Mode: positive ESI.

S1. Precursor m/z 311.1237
124.0759: 10 "C7H10NO+" | 136.0760: 8 "C8H10NO+" | 138.0547: 9 "C7H8NO2+" | 159.0811: 9 "C11H11O+" | 176.1079: 9 "C11H14NO+" | 204.1019: 10 "C12H14NO2+" | 220.0974: 8 "C12H14NO3+ (C2H5NO3 lost)" | 222.1119: 10 | 247.1071: 13 | 248.0915: 14 | 249.1228: 10 | 250.1077: 8 "C13H16NO4+ (CH3NO2 lost)" | 251.1041: 11 "C12H15N2O4+ (C2H4O2 lost)" | 265.1177: 20 | 266.1024: 14 "C13H16NO5+ (CH3NO lost)" | 275.1015: 13 | 276.0877: 10 "C14H14NO5+ (H2O + NH3 lost)" | 279.0982: 10 "C13H15N2O5+ (CH4O lost)" | 293.1129: 57 | 293.1495: 27 | 294.0980: 21 "C14H16NO6+ (NH3 lost)" | 311.1240: 100 "C14H19N2O6+ (precursor)"
Assignment: Likely formula C14H18N2O6 ([M+H]+, ion C14H19N2O6+). (p = 0.84). Elutes at 2.1 min.

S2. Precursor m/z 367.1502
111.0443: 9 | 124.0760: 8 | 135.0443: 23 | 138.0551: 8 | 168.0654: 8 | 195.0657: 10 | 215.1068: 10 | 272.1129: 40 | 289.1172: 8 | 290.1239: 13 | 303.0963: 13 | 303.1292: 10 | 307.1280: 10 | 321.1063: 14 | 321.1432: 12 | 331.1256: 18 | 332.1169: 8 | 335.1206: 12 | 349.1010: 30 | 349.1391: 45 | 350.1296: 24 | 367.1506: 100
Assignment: Low-mass fragments fit 138.0551 C7H8NO2+, 124.0760 C7H10NO+, 111.0443 C6H7O2+. No formula scored well. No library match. Elutes at 2.3 min.

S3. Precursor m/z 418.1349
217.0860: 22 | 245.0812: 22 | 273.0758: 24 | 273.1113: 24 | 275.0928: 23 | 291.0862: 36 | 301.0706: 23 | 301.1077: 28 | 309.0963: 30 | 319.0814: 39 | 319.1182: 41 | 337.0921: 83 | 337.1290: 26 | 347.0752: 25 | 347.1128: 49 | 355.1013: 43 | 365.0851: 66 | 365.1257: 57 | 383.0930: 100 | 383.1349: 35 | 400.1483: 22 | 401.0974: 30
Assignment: Tentative composition C17H24NO11+. Elutes at 2.2 min.

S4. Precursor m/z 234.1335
82.0658: 16 "C5H8N+" | 83.0497: 84 "C5H7O+" | 84.0450: 22 "C4H6NO+" | 86.0606: 14 "C4H8NO+" | 97.0653: 23 "C6H9O+" | 98.0605: 13 "C5H8NO+" | 100.0761: 24 "C5H10NO+" | 110.0604: 61 "C6H8NO+" | 111.0444: 81 "C6H7O2+" | 124.0760: 20 "C7H10NO+" | 125.0598: 66 "C7H9O2+" | 126.0550: 22 "C6H8NO2+" | 128.0708: 100 "C6H10NO2+" | 140.0709: 13 "C7H10NO2+ (C3H10O3 lost)" | 141.0658: 14 | 142.0863: 81 "C7H12NO2+ (C3H8O3 lost)" | 143.0705: 18 "C7H11O3+ (C3H9NO2 lost)" | 152.0705: 62 "C8H10NO2+ (C2H10O3 lost)" | 166.0861: 19 "C9H12NO2+ (CH8O3 lost)" | 170.0811: 59 "C8H12NO3+ (C2H8O2 lost)" | 184.0969: 71 "C9H14NO3+ (CH6O2 lost)" | 202.1075: 54 "C9H16NO4+ (CH4O lost)"
Assignment: [M+H]+ of C10H19NO5; a weak lead is N-(4-hydroxy-2,5-dimethoxy-6-methyloxan-3-yl)acetamide, COC1OC(C)C(OC)C(O)C1NC(C)=O or something close to it. Class: Organooxygen compounds. (p = 0.51). Elutes at 2.3 min.

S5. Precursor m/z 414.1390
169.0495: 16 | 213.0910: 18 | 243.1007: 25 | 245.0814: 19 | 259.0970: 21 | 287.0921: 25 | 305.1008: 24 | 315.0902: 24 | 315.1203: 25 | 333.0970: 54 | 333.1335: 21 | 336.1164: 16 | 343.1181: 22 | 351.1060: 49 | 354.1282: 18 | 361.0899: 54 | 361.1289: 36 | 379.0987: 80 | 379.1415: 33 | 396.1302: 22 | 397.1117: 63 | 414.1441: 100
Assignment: Losses from the precursor: H2O to 396.1302. No formula scored well. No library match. Elutes at 2.3 min.

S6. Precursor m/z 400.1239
83.0497: 30 "C5H7O+" | 85.0289: 31 "C4H5O2+" | 99.0447: 36 "C5H7O2+" | 111.0446: 38 "C6H7O2+" | 127.0393: 38 "C6H7O3+" | 155.0340: 100 "C7H7O4+" | 169.0496: 68 "C8H9O4+" | 173.0449: 26 "C7H9O5+" | 187.0604: 25 "C8H11O5+" | 291.0869: 23 "C15H15O6+" | 301.1078: 41 | 319.0820: 47 "C16H15O7+ (CH7NO3 lost)" | 319.1184: 37 | 337.0893: 39 | 337.1309: 29 | 347.0764: 30 "C17H15O8+ (2 H2O + NH3 lost)" | 347.1136: 55 | 365.0833: 72 | 365.1295: 65 | 382.1105: 26 | 383.0909: 44 | 383.1419: 46
Assignment: Tentative composition C17H22NO10+. (p = 0.76). Elutes at 2.0 min.

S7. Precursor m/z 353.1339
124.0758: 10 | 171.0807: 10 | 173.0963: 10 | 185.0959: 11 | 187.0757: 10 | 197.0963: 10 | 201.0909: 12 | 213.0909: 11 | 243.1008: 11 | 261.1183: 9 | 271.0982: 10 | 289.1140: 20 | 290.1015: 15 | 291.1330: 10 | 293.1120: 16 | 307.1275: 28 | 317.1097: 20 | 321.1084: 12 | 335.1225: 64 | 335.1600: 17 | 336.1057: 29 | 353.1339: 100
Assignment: Composition C16H21N2O7+; not identified further. This scan alone may not settle the call. Elutes at 2.3 min.

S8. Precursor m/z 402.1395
213.0911: 18 "C14H13O2+" | 217.0860: 18 "C13H13O3+" | 229.0869: 20 "C14H13O3+" | 247.0974: 17 "C14H15O4+" | 257.0813: 24 "C15H13O4+" | 259.0972: 18 "C15H15O4+" | 261.0765: 18 "C14H13O5+" | 275.0920: 32 "C15H15O5+" | 293.1027: 24 "C15H17O6+" | 303.0871: 43 "C16H15O6+ (CH9NO4 lost)" | 303.1230: 24 | 307.0810: 20 | 321.0977: 65 "C16H17O7+ (CH7NO3 lost)" | 331.0854: 24 | 331.1136: 24 | 339.1082: 49 "C16H19O8+ (CH5NO2 lost)" | 349.0917: 65 "C17H17O8+ (2 H2O + NH3 lost)" | 349.1294: 36 | 367.1010: 100 | 367.1396: 26 | 385.1126: 59 | 402.1353: 33
Assignment: Likely formula C17H20O10 ([M+NH4]+, ion C17H24NO10+). (p = 0.98). Elutes at 2.1 min.

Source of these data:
Source given for the study: environmental samples
Mass spectrometer: Q Exactive
Preparation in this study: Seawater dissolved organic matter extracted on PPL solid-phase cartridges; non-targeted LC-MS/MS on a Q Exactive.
Extract: PPL solid-phase extraction
Material: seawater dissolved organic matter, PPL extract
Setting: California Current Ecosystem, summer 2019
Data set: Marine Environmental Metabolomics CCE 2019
